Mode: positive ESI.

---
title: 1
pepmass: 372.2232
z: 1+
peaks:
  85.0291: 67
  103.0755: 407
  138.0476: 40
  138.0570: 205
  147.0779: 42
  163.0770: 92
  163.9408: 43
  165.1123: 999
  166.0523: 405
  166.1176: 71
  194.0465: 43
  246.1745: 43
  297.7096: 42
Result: Low-mass fragments fit 103.0755 C5H11O2+, 85.0291 C4H5O2+. No confident formula. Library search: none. It comes off at 0.7 min.

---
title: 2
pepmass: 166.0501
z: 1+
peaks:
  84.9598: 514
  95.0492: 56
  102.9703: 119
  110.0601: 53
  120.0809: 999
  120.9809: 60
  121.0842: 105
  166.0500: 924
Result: Tentative composition C8H8NO3+. This scan alone may not settle the call. Much of the strong signal is not assigned to this ion. It comes off at 0.6 min.

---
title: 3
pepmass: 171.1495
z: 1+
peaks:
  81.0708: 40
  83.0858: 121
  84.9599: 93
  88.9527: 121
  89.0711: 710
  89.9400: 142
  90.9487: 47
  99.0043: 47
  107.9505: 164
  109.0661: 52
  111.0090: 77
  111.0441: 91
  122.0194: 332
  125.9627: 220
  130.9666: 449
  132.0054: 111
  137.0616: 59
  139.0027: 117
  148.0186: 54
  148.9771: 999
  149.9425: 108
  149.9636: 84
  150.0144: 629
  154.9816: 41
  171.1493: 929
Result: Tentative composition C9H19N2O+. This spectrum alone may not be enough to confirm it. Much of the strong signal is not assigned to this ion. It comes off at 0.7 min.

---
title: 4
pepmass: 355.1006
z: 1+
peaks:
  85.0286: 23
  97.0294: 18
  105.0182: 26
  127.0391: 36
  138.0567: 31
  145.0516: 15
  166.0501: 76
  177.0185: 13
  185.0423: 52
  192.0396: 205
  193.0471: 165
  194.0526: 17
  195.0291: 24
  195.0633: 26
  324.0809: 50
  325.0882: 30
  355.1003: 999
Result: Tentatively Leonuriside A, COc1cc(O)cc(OC)c1OC1OC(CO)C(O)C(O)C1O or a related isomer (C14H20O9, [M+Na]+). Class: Organooxygen compounds. (p = 0.52). It comes off at 0.6 min.
Peak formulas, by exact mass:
  85.0286 C4H5O2+
  97.0294 C5H5O2+
  105.0182 C3H5O4+
  127.0391 C6H7O3+
  177.0185 C9H5O4+
  185.0423 C6H10NaO5+
  192.0396 C8H9NaO4+•
  193.0471 C8H10NaO4+
  195.0291 C9H7O5+
  195.0633 C8H12NaO4+
  324.0809 C13H17NaO8+•
  325.0882 C13H18NaO8+ (CH2O lost)
  355.1003 C14H20NaO9+ (precursor)
Structure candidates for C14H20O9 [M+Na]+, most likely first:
  18% Leonuriside A, COc1cc(O)cc(OC)c1OC1OC(CO)C(O)C(O)C1O
  8% Koaburaside, COc1cc(OC2OC(CO)C(O)C(O)C2O)cc(OC)c1O
  74% other

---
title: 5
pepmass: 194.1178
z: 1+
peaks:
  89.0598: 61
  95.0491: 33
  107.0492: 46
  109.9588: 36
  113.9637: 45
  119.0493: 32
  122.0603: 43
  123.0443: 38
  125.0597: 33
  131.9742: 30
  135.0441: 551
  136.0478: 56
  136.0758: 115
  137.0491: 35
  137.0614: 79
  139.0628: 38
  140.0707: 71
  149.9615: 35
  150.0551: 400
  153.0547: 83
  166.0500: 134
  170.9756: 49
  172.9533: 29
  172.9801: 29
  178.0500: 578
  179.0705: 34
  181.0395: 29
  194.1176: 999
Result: Ion formula C11H16NO2+; adduct and structure open. (p = 0.98). It comes off at 0.6 min.
Peak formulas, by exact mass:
  95.0491 C6H7O+ (C5H9NO lost)
  107.0492 C7H7O+ (C4H9NO lost)
  119.0493 C8H7O+ (C3H9NO lost)
  122.0603 C7H8NO+ (C4H8O lost)
  123.0443 C7H7O2+ (C4H9N lost)
  125.0597 C7H9O2+ (C4H7N lost)
  135.0441 C8H7O2+ (C3H9N lost)
  136.0758 C8H10NO+ (C3H6O lost)
  140.0707 C7H10NO2+ (C4H6 lost)
  150.0551 C8H8NO2+ (C3H8 lost)
  194.1176 C11H16NO2+ (precursor)

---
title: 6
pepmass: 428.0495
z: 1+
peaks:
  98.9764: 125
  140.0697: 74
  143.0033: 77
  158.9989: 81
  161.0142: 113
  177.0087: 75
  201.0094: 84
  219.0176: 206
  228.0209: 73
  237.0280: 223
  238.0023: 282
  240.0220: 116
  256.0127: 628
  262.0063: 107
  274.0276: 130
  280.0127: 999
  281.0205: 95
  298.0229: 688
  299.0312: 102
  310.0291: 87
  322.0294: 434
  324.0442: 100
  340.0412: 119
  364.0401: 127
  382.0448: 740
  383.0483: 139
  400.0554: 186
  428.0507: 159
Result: Reads as metal adduct ion. (p = 0.63). It comes off at 0.8 min.

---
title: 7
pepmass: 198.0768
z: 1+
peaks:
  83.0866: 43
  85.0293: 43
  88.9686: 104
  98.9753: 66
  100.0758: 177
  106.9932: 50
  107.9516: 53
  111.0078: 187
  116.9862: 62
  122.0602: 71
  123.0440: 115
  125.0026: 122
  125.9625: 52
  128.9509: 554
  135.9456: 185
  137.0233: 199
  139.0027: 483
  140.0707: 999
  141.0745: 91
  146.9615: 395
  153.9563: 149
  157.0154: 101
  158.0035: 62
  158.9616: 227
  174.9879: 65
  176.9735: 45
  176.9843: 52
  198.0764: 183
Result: Tentative composition C9H12NO4+. (p = 0.63). It comes off at 0.6 min.
Peak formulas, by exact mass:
  85.0293 C4H5O2+
  100.0758 C5H10NO+ (C4H2O3 lost)
  111.0078 C5H3O3+ (C4H9NO lost)
  122.0602 C7H8NO+ (C2H4O3 lost)
  123.0440 C7H7O2+ (C2H5NO2 lost)
  137.0233 C7H5O3+ (C2H7NO lost)
  140.0707 C7H10NO2+ (C2H2O2 lost)
  198.0764 C9H12NO4+ (precursor)

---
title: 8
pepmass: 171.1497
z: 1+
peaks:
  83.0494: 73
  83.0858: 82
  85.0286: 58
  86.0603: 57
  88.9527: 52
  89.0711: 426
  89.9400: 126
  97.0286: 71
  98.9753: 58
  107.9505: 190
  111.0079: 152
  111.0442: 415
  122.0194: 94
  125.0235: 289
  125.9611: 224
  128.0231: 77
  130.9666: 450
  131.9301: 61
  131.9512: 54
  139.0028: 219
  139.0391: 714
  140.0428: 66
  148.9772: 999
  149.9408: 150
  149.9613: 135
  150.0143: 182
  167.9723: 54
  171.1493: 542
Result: Tentative composition C9H19N2O+. This spectrum alone may not be enough to confirm it. Much of the strong signal is not assigned to this ion. It comes off at 0.5 min.

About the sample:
Species: Zea mays
MS platform: Q-Exactive
Preparation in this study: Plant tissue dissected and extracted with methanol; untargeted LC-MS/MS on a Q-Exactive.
Treatment: untreated control
Extract: methanol
Material: corn plant tissue
Study: Corn-Bacillus Interaction V
Accession: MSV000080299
